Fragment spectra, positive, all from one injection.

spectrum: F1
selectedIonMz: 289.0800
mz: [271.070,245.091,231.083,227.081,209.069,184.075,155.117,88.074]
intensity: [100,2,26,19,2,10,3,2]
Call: Losses from the precursor: H2O to 271.070. Candidate ion formulas, none certain: C10H19NaO6P+ (78% of fragment height). The first would be C10H19O6P as [M+Na]+. Under C10H19NaO6P+: peaks explained: 271.070 C10H17NaO5P+, 227.081 C9H17NaO3P+. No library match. RT 2.5 min.

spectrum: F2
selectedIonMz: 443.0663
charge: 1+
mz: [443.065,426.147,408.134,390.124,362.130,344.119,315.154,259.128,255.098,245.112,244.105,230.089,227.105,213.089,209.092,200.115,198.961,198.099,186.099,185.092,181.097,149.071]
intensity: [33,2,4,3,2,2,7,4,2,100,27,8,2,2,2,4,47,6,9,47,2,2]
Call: Candidate ion formulas, none certain: C18H20ClN2O7S+ (82% of fragment height). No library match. RT 2.8 min.

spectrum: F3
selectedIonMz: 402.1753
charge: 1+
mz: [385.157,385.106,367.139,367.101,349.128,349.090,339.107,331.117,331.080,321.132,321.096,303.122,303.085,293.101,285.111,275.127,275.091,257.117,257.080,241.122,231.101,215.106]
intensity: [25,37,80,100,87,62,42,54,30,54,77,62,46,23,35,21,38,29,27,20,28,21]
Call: Ion C18H28NO9+, likely [M+NH4]+ of C18H24O9; structure open. (p = 0.98). RT 3.0 min.
Assigned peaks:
m/z 367.139 C18H23O8+ (loss of H2O + NH3)
m/z 349.128 C18H21O7+ (loss of 2 H2O + NH3)
m/z 339.107 C16H19O8+ (loss of C2H9NO)
m/z 331.117 C18H19O6+ (loss of H9NO3)
m/z 321.132 C17H21O6+ (loss of CH7NO3)
m/z 321.096 C16H17O7+ (loss of C2H11NO2)
m/z 303.122 C17H19O5+ (loss of CH9NO4)
m/z 303.085 C16H15O6+ (loss of C2H13NO3)
m/z 293.101 C15H17O6+ (loss of C3H11NO3)
m/z 285.111 C17H17O4+ (loss of CH11NO5)
m/z 275.127 C16H19O4+ (loss of C2H9NO5)
m/z 275.091 C15H15O5+ (loss of C3H13NO4)
m/z 257.117 C16H17O3+ (loss of C2H11NO6)
m/z 257.080 C15H13O4+ (loss of C3H15NO5)
m/z 241.122 C16H17O2+ (loss of C2H11NO7)
m/z 215.106 C14H15O2+ (loss of C4H13NO7)

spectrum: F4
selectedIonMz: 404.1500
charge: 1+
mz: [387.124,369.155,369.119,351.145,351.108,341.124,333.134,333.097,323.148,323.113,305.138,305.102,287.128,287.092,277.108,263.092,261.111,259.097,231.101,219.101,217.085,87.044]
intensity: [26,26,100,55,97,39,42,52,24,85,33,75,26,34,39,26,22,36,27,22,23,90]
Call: Reads as metal adduct ion. (p = 0.74). RT 3.1 min.

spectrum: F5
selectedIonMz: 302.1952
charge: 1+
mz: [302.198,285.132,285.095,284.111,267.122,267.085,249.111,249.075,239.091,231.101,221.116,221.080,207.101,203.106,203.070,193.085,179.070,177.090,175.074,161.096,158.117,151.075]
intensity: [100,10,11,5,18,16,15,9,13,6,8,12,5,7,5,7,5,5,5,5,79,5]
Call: Small ions: 158.117 C8H16NO2+. Formula: undetermined. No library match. RT 3.2 min.

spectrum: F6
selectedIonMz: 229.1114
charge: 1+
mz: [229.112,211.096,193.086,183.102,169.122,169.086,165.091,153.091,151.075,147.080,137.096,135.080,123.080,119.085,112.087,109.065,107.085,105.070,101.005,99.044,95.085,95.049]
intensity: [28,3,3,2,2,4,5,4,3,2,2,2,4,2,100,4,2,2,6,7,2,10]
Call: Small ions: 112.087 C5H10N3+, 95.049 C6H7O+. Candidate ion formulas, none certain: C9H17N4OS+ (59% of fragment height). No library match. RT 3.3 min.

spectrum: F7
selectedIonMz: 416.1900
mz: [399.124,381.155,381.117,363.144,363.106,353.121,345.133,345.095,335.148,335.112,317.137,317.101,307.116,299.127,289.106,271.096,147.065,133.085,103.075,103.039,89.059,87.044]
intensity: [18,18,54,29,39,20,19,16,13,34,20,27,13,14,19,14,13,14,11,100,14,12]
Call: Best ion formula, uncertain: C19H30NO9+. (p = 0.62). RT 3.3 min.
Assigned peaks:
m/z 363.144 C19H23O7+ (loss of 2 H2O + NH3)
m/z 353.121 C17H21O8+ (loss of C2H9NO)
m/z 345.133 C19H21O6+ (loss of H9NO3)
m/z 335.148 C18H23O6+ (loss of CH7NO3)
m/z 335.112 C17H19O7+ (loss of C2H11NO2)
m/z 317.137 C18H21O5+ (loss of CH9NO4)
m/z 317.101 C17H17O6+ (loss of C2H13NO3)
m/z 307.116 C16H19O6+ (loss of C3H11NO3)
m/z 299.127 C18H19O4+ (loss of CH11NO5)
m/z 289.106 C16H17O5+ (loss of C3H13NO4)
m/z 271.096 C16H15O4+ (loss of C3H15NO5)
m/z 147.065 C6H11O4+
m/z 103.075 C5H11O2+
m/z 103.039 C4H7O3+
m/z 89.059 C4H9O2+
m/z 87.044 C4H7O2+

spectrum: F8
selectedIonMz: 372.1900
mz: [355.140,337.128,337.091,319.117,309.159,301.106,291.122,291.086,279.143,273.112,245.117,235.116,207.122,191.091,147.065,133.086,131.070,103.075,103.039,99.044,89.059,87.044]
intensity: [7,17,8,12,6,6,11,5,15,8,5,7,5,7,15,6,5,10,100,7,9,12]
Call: Small ions: 147.065 C6H11O4+, 103.075 C5H11O2+, 103.039 C4H7O3+, 99.044 C5H7O2+, 89.059 C4H9O2+, 87.044 C4H7O2+. Formula: undetermined. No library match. RT 3.3 min.

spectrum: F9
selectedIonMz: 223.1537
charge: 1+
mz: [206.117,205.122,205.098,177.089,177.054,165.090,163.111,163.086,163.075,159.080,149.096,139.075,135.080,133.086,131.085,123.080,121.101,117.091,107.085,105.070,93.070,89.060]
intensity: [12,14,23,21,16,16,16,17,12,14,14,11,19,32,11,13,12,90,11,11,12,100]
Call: Small ions: 117.091 C6H13O2+, 89.060 C4H9O2+. Possible markers: 89.060 (polyethylene glycol unit). Candidate ion formulas, none certain: C10H23O5+ (52% of fragment height). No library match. RT 3.5 min.

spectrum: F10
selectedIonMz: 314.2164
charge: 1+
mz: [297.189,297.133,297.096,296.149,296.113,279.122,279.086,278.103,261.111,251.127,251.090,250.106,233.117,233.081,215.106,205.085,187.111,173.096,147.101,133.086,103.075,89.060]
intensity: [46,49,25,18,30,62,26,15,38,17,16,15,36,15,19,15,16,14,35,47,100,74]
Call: [M+NH4]+ of C13H28O7; best candidate, uncertain: hexaethylene glycol monomethyl ether, COCCOCCOCCOCCOCCOCCO. Much of the strong signal is not assigned to this ion. RT 3.6 min.

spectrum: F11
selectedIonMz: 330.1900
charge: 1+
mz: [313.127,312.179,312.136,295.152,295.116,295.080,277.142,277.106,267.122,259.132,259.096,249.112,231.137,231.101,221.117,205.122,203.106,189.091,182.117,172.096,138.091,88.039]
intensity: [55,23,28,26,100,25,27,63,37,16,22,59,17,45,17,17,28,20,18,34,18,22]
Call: Likely calcium adduct ion: CaC11H31N4O3Na+. (p = 0.54). RT 3.7 min.

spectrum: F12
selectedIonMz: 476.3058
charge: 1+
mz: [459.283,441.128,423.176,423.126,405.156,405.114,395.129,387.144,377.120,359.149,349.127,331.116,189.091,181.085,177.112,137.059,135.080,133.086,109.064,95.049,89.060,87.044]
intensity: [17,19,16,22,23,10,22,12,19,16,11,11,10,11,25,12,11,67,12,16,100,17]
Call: Likely decaethylene glycol, OCCOCCOCCOCCOCCOCCOCCOCCOCCOCCO (C20H42O11, [M+NH4]+). Class: Organooxygen compounds. (p = 0.83). RT 4.1 min.
Assigned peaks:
m/z 189.091 C12H13O2+
m/z 181.085 C10H13O3+
m/z 177.112 C8H17O4+ (*CCOCCOCCOCCO)
m/z 137.059 C8H9O2+
m/z 135.080 C9H11O+
m/z 109.064 C7H9O+
m/z 95.049 C6H7O+
m/z 89.060 C4H9O2+ (*CCOCCO)
m/z 87.044 C4H7O2+
Structure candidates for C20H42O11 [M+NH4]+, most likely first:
decaethylene glycol, OCCOCCOCCOCCOCCOCCOCCOCCOCCOCCO: 0.83
not listed: 0.17

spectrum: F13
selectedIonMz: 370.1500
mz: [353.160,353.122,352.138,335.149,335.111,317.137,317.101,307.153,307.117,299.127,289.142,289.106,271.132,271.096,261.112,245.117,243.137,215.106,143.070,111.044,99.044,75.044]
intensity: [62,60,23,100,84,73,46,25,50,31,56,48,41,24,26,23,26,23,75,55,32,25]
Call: The ion is C17H24NO8+. (p = 0.99). RT 4.2 min.
Assigned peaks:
m/z 353.122 C17H21O8+ (loss of NH3)
m/z 352.138 C17H22NO7+ (loss of H2O)
m/z 335.111 C17H19O7+ (loss of H2O + NH3)
m/z 317.101 C17H17O6+ (loss of 2 H2O + NH3)
m/z 307.117 C16H19O6+ (loss of CH5NO2)
m/z 289.106 C16H17O5+ (loss of CH7NO3)
m/z 271.096 C16H15O4+ (loss of CH9NO4)
m/z 261.112 C15H17O4+ (loss of C2H7NO4)
m/z 245.117 C15H17O3+ (loss of C2H7NO5)
m/z 243.137 C16H19O2+ (loss of CH5NO6)
m/z 215.106 C14H15O2+ (loss of C3H9NO6)
m/z 143.070 C7H11O3+
m/z 111.044 C6H7O2+
m/z 99.044 C5H7O2+
m/z 75.044 C3H7O2+

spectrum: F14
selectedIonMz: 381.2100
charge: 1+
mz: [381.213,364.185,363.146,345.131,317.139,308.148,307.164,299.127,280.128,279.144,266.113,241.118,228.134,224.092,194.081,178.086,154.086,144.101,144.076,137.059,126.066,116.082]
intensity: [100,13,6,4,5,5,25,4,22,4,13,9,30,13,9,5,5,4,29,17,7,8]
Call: Best ion formula, uncertain: C18H29N4O5+. (p = 0.72). RT 4.5 min.
Assigned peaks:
m/z 381.213 C18H29N4O5+ (precursor)
m/z 364.185 C18H26N3O5+ (loss of NH3)
m/z 308.148 C16H22NO5+ (loss of C2H7N3)
m/z 307.164 C16H23N2O4+ (loss of C2H6N2O)
m/z 280.128 C13H18N3O4+ (loss of C5H11NO)
m/z 279.144 C13H19N4O3+ (loss of C5H10O2)
m/z 266.113 C12H16N3O4+ (loss of C6H13NO)
m/z 241.118 C11H17N2O4+ (loss of C7H12N2O)
m/z 228.134 C10H18N3O3+ (loss of C8H11NO2)
m/z 224.092 C11H14NO4+ (loss of C7H15N3O)
m/z 194.081 C10H12NO3+ (loss of C8H17N3O2)
m/z 178.086 C10H12NO2+
m/z 154.086 C8H12NO2+
m/z 144.101 C7H14NO2+
m/z 144.076 C5H10N3O2+
m/z 137.059 C8H9O2+
m/z 126.066 C5H8N3O+
m/z 116.082 C4H10N3O+

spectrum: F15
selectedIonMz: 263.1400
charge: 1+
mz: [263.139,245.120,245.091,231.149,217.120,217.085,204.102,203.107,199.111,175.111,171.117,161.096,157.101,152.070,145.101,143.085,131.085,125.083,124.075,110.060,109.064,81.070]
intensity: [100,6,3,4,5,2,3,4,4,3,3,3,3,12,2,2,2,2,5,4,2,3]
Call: Small ions: 171.117 C13H15+, 157.101 C12H13+, 152.070 C8H10NO2+, 143.085 C11H11+, 131.085 C10H11+, 124.075 C7H10NO+, 110.060 C6H8NO+, 109.064 C7H9O+, 81.070 C6H9+. Formula: undetermined. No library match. RT 4.5 min.

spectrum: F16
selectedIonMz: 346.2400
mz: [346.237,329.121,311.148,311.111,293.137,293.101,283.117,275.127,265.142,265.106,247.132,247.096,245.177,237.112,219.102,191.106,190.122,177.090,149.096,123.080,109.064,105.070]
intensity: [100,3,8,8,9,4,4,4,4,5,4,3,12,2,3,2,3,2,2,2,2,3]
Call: Best ion formula, uncertain: C21H32NO3+. (p = 0.72). RT 4.6 min.
Assigned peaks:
m/z 346.237 C21H32NO3+ (precursor)
m/z 247.132 C15H19O3+ (loss of C6H13N)
m/z 245.177 C16H23NO+•
m/z 219.102 C13H15O3+ (loss of C8H17N)
m/z 191.106 C12H15O2+ (loss of C9H17NO)
m/z 190.122 C12H16NO+ (loss of C9H16O2)
m/z 177.090 C11H13O2+ (loss of C10H19NO)
m/z 149.096 C10H13O+ (loss of C11H19NO2)
m/z 123.080 C8H11O+
m/z 109.064 C7H9O+
m/z 105.070 C8H9+

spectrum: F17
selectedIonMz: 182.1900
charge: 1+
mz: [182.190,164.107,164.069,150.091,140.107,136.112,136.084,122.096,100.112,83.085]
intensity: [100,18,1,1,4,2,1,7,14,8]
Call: The ion is C12H24N+. RT 4.7 min.

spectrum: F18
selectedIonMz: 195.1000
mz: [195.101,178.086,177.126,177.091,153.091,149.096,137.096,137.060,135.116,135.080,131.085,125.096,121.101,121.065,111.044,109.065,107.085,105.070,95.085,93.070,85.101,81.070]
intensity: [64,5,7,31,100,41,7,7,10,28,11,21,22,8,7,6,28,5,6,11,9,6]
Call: Losses from the precursor: H2O to 177.091. Small ions: 153.091 C9H13O2+, 149.096 C10H13O+, 137.096 C9H13O+, 137.060 C8H9O2+, 135.116 C10H15+, 135.080 C9H11O+, 131.085 C10H11+, 125.096 C8H13O+, 121.065 C8H9O+, 111.044 C6H7O2+, 109.065 C7H9O+, 107.085 C8H11+, 105.070 C8H9+, 95.085 C7H11+, 93.070 C7H9+, 85.101 C6H13+, 81.070 C6H9+. Formula: undetermined. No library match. RT 4.8 min.

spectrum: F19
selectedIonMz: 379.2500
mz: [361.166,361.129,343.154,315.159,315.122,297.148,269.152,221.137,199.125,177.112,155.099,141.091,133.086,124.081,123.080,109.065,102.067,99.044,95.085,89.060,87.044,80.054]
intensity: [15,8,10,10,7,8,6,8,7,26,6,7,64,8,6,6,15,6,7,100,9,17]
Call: Best ion formula, uncertain: C22H35O5+. (p = 0.76). RT 5.0 min.
Assigned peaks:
m/z 141.091 C8H13O2+
m/z 123.080 C8H11O+
m/z 109.065 C7H9O+
m/z 99.044 C5H7O2+
m/z 95.085 C7H11+
m/z 87.044 C4H7O2+

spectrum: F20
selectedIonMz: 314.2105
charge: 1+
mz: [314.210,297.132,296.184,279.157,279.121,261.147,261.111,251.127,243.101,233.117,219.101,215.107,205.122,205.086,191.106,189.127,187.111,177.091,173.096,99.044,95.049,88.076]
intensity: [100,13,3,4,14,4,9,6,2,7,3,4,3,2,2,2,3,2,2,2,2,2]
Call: Small ions: 99.044 C5H7O2+, 95.049 C6H7O+, 88.076 C4H10NO+. Formula: undetermined. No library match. RT 5.1 min.

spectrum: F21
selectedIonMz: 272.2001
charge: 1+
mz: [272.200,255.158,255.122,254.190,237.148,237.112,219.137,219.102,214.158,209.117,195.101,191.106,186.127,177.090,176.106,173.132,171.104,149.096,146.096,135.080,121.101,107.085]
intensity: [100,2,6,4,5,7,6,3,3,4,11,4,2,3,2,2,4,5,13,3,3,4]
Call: Ion C18H26NO+, likely [M+H]+ of C18H25NO; structure open. (p = 0.71). RT 5.7 min.
Assigned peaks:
m/z 272.200 C18H26NO+ (precursor)
m/z 254.190 C18H24N+ (loss of H2O)
m/z 214.158 C15H20N+ (loss of C3H6O)
m/z 186.127 C13H16N+ (loss of C5H10O)
m/z 176.106 C11H14NO+ (loss of C7H12)
m/z 173.132 C13H17+ (loss of C5H9NO)
m/z 171.104 C12H13N+•
m/z 149.096 C10H13O+ (loss of C8H13N)
m/z 146.096 C10H12N+ (loss of C8H14O)
m/z 135.080 C9H11O+ (loss of C9H15N)
m/z 107.085 C8H11+ (loss of C10H15NO)

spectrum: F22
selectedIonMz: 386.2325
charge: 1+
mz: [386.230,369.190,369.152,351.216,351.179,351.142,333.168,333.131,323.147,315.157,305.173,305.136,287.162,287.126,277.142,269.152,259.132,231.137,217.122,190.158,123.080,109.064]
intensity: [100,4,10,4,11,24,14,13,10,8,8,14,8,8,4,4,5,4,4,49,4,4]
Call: Small ions: 123.080 C8H11O+, 109.064 C7H9O+. Formula: undetermined. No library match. RT 5.8 min.
